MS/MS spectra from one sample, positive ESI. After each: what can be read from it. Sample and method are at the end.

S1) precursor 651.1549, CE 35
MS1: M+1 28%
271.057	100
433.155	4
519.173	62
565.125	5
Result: The ion is C29H31O17+. A better scan would help confirm this. Retention 66.3 min.

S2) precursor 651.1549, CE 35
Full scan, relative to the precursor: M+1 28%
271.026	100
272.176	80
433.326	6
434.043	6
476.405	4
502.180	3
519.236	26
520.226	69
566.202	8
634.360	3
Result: The ion is C29H31O17+. A better scan would help confirm this. Retention 66.3 min.

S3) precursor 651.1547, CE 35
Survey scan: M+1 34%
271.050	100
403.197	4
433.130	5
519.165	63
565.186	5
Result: The ion is C29H31O17+. A better scan would help confirm this. Some main peaks are unassigned, so the spectrum may be mixed. Retention 66.4 min.

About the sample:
Listed for the study as a whole: Petroselinum crispum, blank sample
Acquired on: LTQ-FT (Thermo Fisher Scientific)
This injection: tissue: shoot; treatment: greenhouse grown, 34S labeled; organism: Petroselinum crispum; cultivar: Paramount
Project: LC-MS analysis of parsley
